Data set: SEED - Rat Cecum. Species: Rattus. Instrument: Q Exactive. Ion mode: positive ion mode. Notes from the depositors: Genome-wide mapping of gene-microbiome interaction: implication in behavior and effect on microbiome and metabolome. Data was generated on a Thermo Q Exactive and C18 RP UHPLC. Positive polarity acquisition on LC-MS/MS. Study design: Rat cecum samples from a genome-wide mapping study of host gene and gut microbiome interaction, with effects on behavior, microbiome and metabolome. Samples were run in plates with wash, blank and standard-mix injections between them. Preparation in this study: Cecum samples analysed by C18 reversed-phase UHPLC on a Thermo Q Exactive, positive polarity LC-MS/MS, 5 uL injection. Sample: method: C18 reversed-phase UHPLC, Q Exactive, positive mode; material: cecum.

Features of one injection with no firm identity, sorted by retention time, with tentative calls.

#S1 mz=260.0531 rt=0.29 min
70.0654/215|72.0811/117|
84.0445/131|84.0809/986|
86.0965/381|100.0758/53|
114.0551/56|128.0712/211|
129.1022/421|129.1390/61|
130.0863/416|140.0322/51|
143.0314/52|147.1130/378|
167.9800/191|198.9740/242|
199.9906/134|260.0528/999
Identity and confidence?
Best ion formula, uncertain: C11H11NNaO5+. Another ion of the same compound would help confirm this.

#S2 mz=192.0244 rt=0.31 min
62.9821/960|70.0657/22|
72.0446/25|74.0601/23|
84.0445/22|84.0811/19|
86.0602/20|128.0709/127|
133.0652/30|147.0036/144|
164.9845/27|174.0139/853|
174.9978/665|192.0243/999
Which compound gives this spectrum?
Neutral losses: NH3 to 174.9978, H2O to 174.0139, CH3NO to 147.0036, C5H7NO3 to 62.9821.

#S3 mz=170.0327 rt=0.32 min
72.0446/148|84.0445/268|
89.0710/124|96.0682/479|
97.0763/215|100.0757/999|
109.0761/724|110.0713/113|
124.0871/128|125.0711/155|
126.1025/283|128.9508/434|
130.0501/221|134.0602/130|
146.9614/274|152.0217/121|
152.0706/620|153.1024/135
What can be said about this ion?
Reads as inorganic or metal-containing ion. This scan alone may not settle the call. (p = 0.78)

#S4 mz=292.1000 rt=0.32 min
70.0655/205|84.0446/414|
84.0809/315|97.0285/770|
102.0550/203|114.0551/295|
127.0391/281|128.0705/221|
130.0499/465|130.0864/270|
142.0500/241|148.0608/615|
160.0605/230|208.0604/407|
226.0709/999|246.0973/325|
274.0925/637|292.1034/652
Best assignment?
Best ion formula, uncertain: C11H18NO8+. (p = 0.80).
Peaks:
  70.0655 C4H8N+
  84.0446 C4H6NO+
  84.0809 C5H10N+
  97.0285 C5H5O2+
  102.0550 C4H8NO2+
  114.0551 C5H8NO2+
  127.0391 C6H7O3+
  128.0705 C6H10NO2+
  130.0499 C5H8NO3+
  130.0864 C6H12NO2+
  142.0500 C6H8NO3+
  148.0608 C5H10NO4+
  160.0605 C6H10NO4+
  208.0604 C10H10NO4+ (CH8O4 lost)
  226.0709 C10H12NO5+ (CH6O3 lost)
  246.0973 C10H16NO6+ (CH2O2 lost)
  274.0925 C11H16NO7+ (H2O lost)
  292.1034 C11H18NO8+ precursor

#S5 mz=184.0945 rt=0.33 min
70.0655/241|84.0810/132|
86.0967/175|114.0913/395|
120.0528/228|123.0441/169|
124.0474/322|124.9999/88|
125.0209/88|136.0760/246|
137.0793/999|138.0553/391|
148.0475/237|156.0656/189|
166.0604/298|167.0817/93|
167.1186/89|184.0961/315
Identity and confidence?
Composition C7H15NNaO3+; not identified further. This scan alone may not settle the call.

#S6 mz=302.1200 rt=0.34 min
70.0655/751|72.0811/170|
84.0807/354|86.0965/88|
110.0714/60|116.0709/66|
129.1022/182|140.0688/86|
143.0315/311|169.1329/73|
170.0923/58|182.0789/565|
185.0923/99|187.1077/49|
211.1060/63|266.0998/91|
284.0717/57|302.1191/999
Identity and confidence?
Neutral losses: 2 H2O to 266.0998. Small ions: 116.0709 C5H10NO2+, 86.0965 C5H12N+, 84.0807 C5H10N+, 72.0811 C4H10N+, 70.0655 C4H8N+. Often a marker: 84.0807 (lysine or pipecolate immonium), 70.0655 (proline immonium); isomers are possible.

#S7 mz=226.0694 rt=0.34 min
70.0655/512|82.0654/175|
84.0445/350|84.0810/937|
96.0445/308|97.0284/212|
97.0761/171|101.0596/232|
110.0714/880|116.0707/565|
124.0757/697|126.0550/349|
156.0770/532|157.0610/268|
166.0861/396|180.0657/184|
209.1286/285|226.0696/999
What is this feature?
Best ion formula, uncertain: C8H13NNaO5+. Another ion of the same compound would help confirm this. (p = 0.80).
Peaks:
  70.0655 C4H8N+
  82.0654 C5H8N+
  84.0445 C4H6NO+
  84.0810 C5H10N+
  96.0445 C5H6NO+
  97.0284 C5H5O2+
  101.0596 C5H9O2+
  116.0707 C5H10NO2+
  124.0757 C7H10NO+
  126.0550 C6H8NO2+
  226.0696 C8H13NNaO5+ precursor

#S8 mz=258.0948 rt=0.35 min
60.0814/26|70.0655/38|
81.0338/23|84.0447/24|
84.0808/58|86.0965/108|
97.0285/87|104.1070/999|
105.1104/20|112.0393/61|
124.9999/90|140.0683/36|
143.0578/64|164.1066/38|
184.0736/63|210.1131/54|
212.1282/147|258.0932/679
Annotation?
Small ions: 104.1070 C5H14NO+, 86.0965 C5H12N+, 84.0808 C5H10N+. Often a marker: 104.1070 (choline); isomers are possible. Tentative formulas, best first: C15H16NOS+ (score 0.35, explains 46%); C9H17NNaO6+ (score 0.12, explains 76%).

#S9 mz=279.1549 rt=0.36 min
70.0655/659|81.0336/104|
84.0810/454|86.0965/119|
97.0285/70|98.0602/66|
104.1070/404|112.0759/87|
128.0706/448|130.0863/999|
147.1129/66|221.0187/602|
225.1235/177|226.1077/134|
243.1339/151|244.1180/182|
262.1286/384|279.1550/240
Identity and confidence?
[M+H]+ of C11H22N2O6; best candidate, uncertain: NC(CCCCNCC(=O)C(O)C(O)CO)C(=O)O. Class: Carboxylic acids and derivatives. (p = 0.55).
Possible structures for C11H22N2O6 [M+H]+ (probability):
  NC(CCCCNCC(=O)C(O)C(O)CO)C(=O)O (0.55)
  NC(CCCCNCC1(O)OCC(O)C1O)C(=O)O (0.11)
  NCCCCC(NCC1(O)OCC(O)C1O)C(=O)O (0.04)
  something else (0.30)
Peaks:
  70.0655 C4H8N+
  81.0336 C5H5O+
  84.0810 C5H10N+
  86.0965 C5H12N+
  97.0285 C5H5O2+
  98.0602 C5H8NO+
  104.1070 C5H14NO+
  112.0759 C6H10NO+
  128.0706 C6H10NO2+
  130.0863 C6H12NO2+
  147.1129 C6H15N2O2+
  225.1235 C11H17N2O3+ (3 H2O lost)
  226.1077 C11H16NO4+ (2 H2O + NH3 lost)
  243.1339 C11H19N2O4+ (2 H2O lost)
  244.1180 C11H18NO5+ (H2O + NH3 lost)
  262.1286 C11H20NO6+ (NH3 lost)
  279.1550 C11H23N2O6+ precursor

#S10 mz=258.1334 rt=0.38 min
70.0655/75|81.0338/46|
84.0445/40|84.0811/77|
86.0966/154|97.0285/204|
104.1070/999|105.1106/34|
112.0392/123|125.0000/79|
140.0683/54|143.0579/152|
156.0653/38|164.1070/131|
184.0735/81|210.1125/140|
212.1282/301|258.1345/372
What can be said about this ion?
Composition C12H20NO5+; not identified further. Class: Carboxylic acids and derivatives. This scan alone may not settle the call. (p = 0.95).
Peaks:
  70.0655 C4H8N+
  81.0338 C5H5O+
  84.0811 C5H10N+
  86.0966 C5H12N+
  97.0285 C5H5O2+
  104.1070 C5H14NO+
  112.0392 C5H6NO2+
  164.1070 C10H14NO+ (C2H6O4 lost)
  210.1125 C11H16NO3+ (CH4O2 lost)
  212.1282 C11H18NO3+ (CH2O2 lost)
  258.1345 C12H20NO5+ precursor

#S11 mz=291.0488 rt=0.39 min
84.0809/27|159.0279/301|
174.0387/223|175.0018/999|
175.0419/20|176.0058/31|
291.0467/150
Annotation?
Tentative formulas, best first: C8H12N4O6P+ (score 0.26, explains 86%).

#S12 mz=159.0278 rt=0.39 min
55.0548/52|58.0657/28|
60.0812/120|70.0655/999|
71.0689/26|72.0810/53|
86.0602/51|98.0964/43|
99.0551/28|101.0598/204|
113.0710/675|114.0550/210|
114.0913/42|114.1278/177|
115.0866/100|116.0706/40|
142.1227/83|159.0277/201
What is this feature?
Composition C5H4N4NaO+; not identified further. May be an in-source fragment. Much of the strong signal is not assigned to this ion.

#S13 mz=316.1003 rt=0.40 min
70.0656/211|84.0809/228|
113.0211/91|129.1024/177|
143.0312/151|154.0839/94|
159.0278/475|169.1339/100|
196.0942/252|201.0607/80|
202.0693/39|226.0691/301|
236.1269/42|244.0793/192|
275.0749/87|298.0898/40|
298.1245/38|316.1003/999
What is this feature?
Best ion formula, uncertain: C11H19NNaO8+. Another ion of the same compound would help confirm this. (p = 0.85).
Peaks:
  70.0656 C4H8N+
  84.0809 C5H10N+
  113.0211 C3H6NaO3+
  143.0312 C4H8NaO4+
  154.0839 C6H13NNaO2+
  196.0942 C8H15NNaO3+
  201.0607 C5H13O8+
  202.0693 C6H13NNaO5+
  226.0691 C8H13NNaO5+ (C3H6O3 lost)
  244.0793 C8H15NNaO6+ (C3H4O2 lost)
  275.0749 C9H16NaO8+ (C2H3N lost)
  298.0898 C11H17NNaO7+ (H2O lost)
  316.1003 C11H19NNaO8+ precursor

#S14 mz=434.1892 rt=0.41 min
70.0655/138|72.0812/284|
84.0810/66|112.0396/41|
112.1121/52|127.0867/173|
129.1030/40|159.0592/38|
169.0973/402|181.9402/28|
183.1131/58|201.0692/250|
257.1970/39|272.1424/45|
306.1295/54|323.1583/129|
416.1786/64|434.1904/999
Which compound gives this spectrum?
Best ion formula, uncertain: C17H32N5O4S2+. (p = 0.64).
Peaks:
  70.0655 C4H8N+
  72.0812 C4H10N+
  84.0810 C5H10N+
  112.0396 C5H6NO2+
  112.1121 C7H14N+
  127.0867 C6H11N2O+
  129.1030 C6H13N2O+
  159.0592 C6H11N2OS+
  169.0973 C8H13N2O2+
  183.1131 C9H15N2O2+
  257.1970 C12H25N4O2+
  272.1424 C12H22N3O2S+
  306.1295 C12H24N3O2S2+
  416.1786 C17H30N5O3S2+ (H2O lost)
  434.1904 C17H32N5O4S2+ precursor

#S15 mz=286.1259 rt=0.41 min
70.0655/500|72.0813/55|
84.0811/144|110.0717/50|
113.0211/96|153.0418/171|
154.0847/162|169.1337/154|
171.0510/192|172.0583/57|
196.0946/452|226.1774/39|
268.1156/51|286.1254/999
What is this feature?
C11H21NNaO6+; most likely C11H21NO6 as [M+Na]+. No structure assigned. Class: Carboxylic acids and derivatives. (p = 0.70).
Peaks:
  70.0655 C4H8N+
  72.0813 C4H10N+
  84.0811 C5H10N+
  113.0211 C3H6NaO3+
  153.0418 C7H7NO3+•
  154.0847 C6H13NNaO2+
  172.0583 C5H11NNaO4+
  196.0946 C8H15NNaO3+ (C3H6O3 lost)
  268.1156 C11H19NNaO5+ (H2O lost)
  286.1254 C11H21NNaO6+ precursor

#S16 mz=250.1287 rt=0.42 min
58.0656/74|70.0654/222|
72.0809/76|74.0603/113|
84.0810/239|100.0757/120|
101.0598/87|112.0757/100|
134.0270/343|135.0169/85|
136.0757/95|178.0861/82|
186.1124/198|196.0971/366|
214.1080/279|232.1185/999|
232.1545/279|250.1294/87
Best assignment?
C10H20NO6+; most likely C10H19NO6 as [M+H]+. No structure assigned. (p = 0.87).
Possible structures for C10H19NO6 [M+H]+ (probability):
  CC(C)C(NCC(=O)C(O)C(O)CO)C(=O)O (0.07)
  CC(C)C(NCC1(O)OCC(O)C1O)C(=O)O (in silico) (0.07)
  something else (0.86)
Peaks:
  58.0656 C3H8N+
  70.0654 C4H8N+
  72.0809 C4H10N+
  74.0603 C3H8NO+
  84.0810 C5H10N+
  100.0757 C5H10NO+
  101.0598 C5H9O2+
  112.0757 C6H10NO+
  136.0757 C8H10NO+
  178.0861 C10H12NO2+ (H8O4 lost)
  186.1124 C9H16NO3+ (CH2O2 + H2O lost)
  196.0971 C10H14NO3+ (3 H2O lost)
  214.1080 C10H16NO4+ (2 H2O lost)
  232.1185 C10H18NO5+ (H2O lost)
  250.1294 C10H20NO6+ precursor

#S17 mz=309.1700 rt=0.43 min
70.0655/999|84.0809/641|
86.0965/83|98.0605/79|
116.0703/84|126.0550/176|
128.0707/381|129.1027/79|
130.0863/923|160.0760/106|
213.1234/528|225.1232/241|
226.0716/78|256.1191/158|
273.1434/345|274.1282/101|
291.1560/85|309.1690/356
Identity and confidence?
Small ions: 130.0863 C6H12NO2+, 129.1027 C6H13N2O+, 128.0707 C6H10NO2+, 116.0703 C5H10NO2+, 98.0605 C5H8NO+, 86.0965 C5H12N+, 84.0809 C5H10N+, 70.0655 C4H8N+. Often a marker: 84.0809 (lysine or pipecolate immonium), 70.0655 (proline immonium); isomers are possible.

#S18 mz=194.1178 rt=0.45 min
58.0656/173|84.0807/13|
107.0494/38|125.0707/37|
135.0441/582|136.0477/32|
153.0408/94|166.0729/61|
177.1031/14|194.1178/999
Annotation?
[M]+ of C11H16NO2; best candidate, uncertain: (4-carboxyphenyl)methyl-trimethylazanium, C[N+](C)(C)Cc1ccc(C(=O)O)cc1. (p = 0.55).
Possible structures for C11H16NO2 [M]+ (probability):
  (4-carboxyphenyl)methyl-trimethylazanium, C[N+](C)(C)Cc1ccc(C(=O)O)cc1 (0.55)
  (3-carboxyphenyl)methyl-trimethylazanium, C[N+](C)(C)Cc1cccc(C(=O)O)c1 (0.06)
  something else (0.39)
Peaks:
  58.0656 C3H8N+
  107.0494 C7H7O+ (C4H9NO lost)
  135.0441 C8H7O2+ (C3H9N lost)
  194.1178 C11H16NO2+ precursor

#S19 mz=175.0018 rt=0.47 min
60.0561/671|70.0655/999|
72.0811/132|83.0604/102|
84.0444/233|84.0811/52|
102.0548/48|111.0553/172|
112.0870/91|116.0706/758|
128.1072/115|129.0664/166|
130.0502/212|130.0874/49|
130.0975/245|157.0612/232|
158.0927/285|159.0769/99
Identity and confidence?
Best ion formula, uncertain: C5H4KN4O+. Another ion of the same compound would help confirm this. Much of the strong signal is not assigned to this ion.

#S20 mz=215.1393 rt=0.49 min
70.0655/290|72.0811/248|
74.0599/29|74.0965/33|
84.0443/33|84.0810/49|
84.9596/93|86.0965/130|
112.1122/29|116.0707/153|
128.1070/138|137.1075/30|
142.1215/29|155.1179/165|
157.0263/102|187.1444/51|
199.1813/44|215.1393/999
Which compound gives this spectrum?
C10H19N2O3+; most likely C10H18N2O3 as [M+H]+. No structure assigned. Class: Carboxylic acids and derivatives. (p = 0.85).
Possible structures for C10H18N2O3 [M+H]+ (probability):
  H-Pro-Val-OH, CC(C)C(NC(=O)C1CCCN1)C(=O)O (0.11)
  Valylproline, CC(C)C(N)C(=O)N1CCCC1C(=O)O (0.03)
  something else (0.86)
Peaks:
  70.0655 C4H8N+
  72.0811 C4H10N+
  74.0599 C3H8NO+
  74.0965 C4H12N+
  84.0443 C4H6NO+
  84.0810 C5H10N+
  86.0965 C5H12N+
  112.1122 C7H14N+
  116.0707 C5H10NO2+ (C5H9NO lost)
  128.1070 C7H14NO+ (C3H5NO2 lost)
  137.1075 C8H13N2+ (C2H6O3 lost)
  155.1179 C8H15N2O+ (C2H4O2 lost)
  187.1444 C9H19N2O2+ (CO lost)
  215.1393 C10H19N2O3+ precursor

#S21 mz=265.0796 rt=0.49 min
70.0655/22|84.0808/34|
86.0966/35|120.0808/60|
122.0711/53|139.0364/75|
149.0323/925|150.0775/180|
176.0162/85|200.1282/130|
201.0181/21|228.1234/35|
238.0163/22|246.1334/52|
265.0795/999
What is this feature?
[M+Na]+ of C10H14N2O5, probably Thymidine, Cc1cn(C2CC(O)C(CO)O2)c(=O)[nH]c1=O. Class: Pyrimidine nucleosides. (p = 0.79).
Possible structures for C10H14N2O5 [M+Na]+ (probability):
  Thymidine, Cc1cn(C2CC(O)C(CO)O2)c(=O)[nH]c1=O (0.79)
  something else (0.21)
Peaks:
  120.0808 C8H10N+
  139.0364 C5H8NaO3+
  149.0323 C5H6N2NaO2+
  265.0795 C10H14N2NaO5+ precursor

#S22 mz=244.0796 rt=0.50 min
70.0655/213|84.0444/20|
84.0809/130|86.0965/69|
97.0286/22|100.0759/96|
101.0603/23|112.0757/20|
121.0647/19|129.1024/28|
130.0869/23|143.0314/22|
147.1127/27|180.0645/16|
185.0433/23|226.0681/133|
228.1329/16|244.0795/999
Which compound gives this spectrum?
Best ion formula, uncertain: C8H15NNaO6+. (p = 0.66).
Peaks:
  70.0655 C4H8N+
  84.0444 C4H6NO+
  84.0809 C5H10N+
  86.0965 C5H12N+
  97.0286 C5H5O2+
  100.0759 C5H10NO+
  101.0603 C5H9O2+
  112.0757 C6H10NO+
  121.0647 C8H9O+
  130.0869 C6H12NO2+
  143.0314 C4H8NaO4+
  226.0681 C8H13NNaO5+ (H2O lost)
  244.0795 C8H15NNaO6+ precursor

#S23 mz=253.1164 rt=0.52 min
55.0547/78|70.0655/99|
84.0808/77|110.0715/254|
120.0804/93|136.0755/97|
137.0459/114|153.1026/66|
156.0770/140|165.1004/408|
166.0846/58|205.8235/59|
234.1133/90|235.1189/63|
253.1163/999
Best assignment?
Best ion formula, uncertain: C10H18N2NaO4+. (p = 0.57).
Possible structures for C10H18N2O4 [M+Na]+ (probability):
  N,N'-Diacetyl-lysine, CC(=O)NCCCCC(NC(C)=O)C(=O)O (0.44)
  something else (0.56)
Peaks:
  55.0547 C4H7+
  70.0655 C4H8N+
  84.0808 C5H10N+
  120.0804 C8H10N+
  136.0755 C8H10NO+
  153.1026 C8H13N2O+
  165.1004 C7H14N2NaO+ (C3H4O3 lost)
  166.0846 C7H13NNaO2+ (C3H5NO2 lost)
  253.1163 C10H18N2NaO4+ precursor

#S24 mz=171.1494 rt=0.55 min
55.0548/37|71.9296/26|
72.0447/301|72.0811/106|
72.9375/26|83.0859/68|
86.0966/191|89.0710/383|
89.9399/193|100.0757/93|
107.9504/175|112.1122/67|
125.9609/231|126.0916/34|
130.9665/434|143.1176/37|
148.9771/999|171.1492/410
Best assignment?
Best ion formula, uncertain: C9H19N2O+. Much of the strong signal is not assigned to this ion.

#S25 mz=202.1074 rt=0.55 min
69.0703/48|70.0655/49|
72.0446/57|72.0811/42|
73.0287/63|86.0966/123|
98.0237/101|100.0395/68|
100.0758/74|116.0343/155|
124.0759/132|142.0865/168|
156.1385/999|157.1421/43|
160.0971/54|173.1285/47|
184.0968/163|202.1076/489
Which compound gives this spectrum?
[M+H-H2O]+ of C9H17NO5, probably pantothenic acid, CC(C)(CO)C(O)C(=O)NCCC(=O)O.
